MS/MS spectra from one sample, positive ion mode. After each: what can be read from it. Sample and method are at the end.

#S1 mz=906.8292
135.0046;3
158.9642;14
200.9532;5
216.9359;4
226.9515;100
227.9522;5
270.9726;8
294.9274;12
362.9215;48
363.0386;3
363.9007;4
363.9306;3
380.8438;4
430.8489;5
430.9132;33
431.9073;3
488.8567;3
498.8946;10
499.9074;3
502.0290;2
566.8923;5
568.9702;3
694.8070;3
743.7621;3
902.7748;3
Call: Reads as salt cluster ion (C13H13O26Na14+). A better scan would help confirm this. (p = 0.88). Retention 10.2 min.

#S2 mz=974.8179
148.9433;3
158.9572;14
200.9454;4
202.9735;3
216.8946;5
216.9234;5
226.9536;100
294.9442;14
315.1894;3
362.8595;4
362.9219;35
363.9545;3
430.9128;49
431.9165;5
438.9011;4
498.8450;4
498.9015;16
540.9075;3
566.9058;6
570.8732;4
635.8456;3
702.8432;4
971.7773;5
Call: Reads as salt cluster ion (C14H14O28Na15+). (p = 0.65). Retention 10.2 min.

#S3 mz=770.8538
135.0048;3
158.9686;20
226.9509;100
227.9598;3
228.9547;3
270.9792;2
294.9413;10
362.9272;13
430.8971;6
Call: Reads as salt cluster ion (C11H7O18F6Na10+). (p = 0.90). Retention 10.6 min.

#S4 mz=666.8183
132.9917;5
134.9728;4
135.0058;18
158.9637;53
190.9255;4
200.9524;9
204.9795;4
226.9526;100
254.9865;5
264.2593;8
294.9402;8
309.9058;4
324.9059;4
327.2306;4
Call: Likely inorganic or metal-containing ion. (p = 0.80). Retention 10.7 min.

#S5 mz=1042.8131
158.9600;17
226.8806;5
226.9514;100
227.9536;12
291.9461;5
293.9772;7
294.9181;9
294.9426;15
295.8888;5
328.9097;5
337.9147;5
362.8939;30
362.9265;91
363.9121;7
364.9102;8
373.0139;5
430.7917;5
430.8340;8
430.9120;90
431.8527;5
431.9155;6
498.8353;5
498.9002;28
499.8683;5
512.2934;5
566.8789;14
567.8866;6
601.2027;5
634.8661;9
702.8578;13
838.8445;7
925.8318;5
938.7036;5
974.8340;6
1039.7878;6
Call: Reads as salt cluster ion (C15H11O26F6Na14+). (p = 0.94). Retention 10.7 min.

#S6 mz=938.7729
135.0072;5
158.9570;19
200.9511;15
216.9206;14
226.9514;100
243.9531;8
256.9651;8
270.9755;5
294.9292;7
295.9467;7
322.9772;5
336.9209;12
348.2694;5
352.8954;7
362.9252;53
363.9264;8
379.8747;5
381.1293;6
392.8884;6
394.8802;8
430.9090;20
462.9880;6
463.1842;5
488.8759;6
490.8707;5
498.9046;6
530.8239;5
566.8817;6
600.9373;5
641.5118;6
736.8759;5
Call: Reads as salt cluster ion (C10H17O27P2Na10K2+). A better scan would help confirm this. (p = 0.69). Retention 10.3 min.

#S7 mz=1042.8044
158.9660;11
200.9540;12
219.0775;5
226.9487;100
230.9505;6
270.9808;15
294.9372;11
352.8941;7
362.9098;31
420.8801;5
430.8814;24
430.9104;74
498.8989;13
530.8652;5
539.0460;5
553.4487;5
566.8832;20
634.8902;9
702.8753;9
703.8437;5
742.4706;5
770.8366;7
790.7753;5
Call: Best ion formula, uncertain: C64H109NNaO8+. Another ion of the same compound would help confirm this. Much of the strong signal is not assigned to this ion. Retention 10.1 min.

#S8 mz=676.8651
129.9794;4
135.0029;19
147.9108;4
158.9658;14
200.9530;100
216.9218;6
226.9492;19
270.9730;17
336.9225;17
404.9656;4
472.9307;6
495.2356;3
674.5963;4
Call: Likely inorganic or metal-containing ion. (p = 0.80). Retention 10.1 min.

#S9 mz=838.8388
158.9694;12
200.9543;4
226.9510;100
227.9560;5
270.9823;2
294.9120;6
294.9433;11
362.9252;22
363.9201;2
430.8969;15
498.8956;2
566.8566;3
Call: Reads as salt cluster ion (C12H8O20F6Na11+). (p = 0.89). Retention 10.3 min.

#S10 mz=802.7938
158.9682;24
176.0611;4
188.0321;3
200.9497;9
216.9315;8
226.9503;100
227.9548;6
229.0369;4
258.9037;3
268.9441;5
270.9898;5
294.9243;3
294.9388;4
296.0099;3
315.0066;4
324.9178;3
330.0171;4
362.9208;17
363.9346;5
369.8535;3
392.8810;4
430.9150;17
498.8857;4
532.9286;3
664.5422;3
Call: Reads as salt cluster ion (C9H13O20Cl2Na11K+). (p = 0.68). Retention 10.7 min.

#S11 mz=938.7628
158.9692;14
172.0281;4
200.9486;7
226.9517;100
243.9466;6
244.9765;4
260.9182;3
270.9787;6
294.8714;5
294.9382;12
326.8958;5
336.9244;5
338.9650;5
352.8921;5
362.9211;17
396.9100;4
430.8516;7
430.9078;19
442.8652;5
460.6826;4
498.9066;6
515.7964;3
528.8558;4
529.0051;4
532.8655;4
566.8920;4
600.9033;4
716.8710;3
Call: Reads as salt cluster ion (C10H17O27P2Na10K2+). A better scan would help confirm this. (p = 0.68). Retention 10.3 min.

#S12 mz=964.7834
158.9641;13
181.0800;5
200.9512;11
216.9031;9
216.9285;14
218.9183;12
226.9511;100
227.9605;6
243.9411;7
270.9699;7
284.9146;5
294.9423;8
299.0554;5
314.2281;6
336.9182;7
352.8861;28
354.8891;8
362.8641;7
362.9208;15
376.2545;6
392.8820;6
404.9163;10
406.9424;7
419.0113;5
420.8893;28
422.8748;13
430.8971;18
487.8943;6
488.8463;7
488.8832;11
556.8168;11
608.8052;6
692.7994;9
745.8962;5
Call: Reads as salt cluster ion (C13H13O26ClNa15+). A better scan would help confirm this. (p = 0.71). Retention 10.5 min.

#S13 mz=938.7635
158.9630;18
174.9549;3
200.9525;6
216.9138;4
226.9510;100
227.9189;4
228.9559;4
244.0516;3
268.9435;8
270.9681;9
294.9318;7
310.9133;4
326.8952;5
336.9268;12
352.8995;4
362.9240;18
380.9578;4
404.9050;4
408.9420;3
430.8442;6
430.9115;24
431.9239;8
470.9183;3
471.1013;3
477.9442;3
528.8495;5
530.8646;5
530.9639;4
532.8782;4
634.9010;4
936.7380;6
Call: Reads as salt cluster ion (C10H17O27P2Na10K2+). A better scan would help confirm this. (p = 0.69). Retention 10.4 min.

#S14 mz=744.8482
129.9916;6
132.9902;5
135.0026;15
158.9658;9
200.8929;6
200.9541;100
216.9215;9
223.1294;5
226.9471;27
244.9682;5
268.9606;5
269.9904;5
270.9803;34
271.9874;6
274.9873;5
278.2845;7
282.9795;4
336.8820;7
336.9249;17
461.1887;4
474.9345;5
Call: Reads as salt cluster ion (C9H11N2O22Na9K+). (p = 0.62). Retention 10.6 min.

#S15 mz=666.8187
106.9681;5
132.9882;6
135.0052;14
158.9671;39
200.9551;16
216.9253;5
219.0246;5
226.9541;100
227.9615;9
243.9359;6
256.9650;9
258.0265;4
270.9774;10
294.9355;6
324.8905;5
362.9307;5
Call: Likely inorganic or metal-containing ion. A better scan would help confirm this. (p = 0.78). Retention 10.3 min.

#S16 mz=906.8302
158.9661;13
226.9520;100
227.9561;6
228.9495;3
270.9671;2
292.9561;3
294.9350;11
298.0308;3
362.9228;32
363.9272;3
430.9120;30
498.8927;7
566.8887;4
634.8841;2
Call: Reads as salt cluster ion (C13H13O26Na14+). (p = 0.90). Retention 10.7 min.

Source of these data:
Mass spectrometer: maXis
Sample: run type: blank; method: positive mode LC-MS/MS, maXis
Project: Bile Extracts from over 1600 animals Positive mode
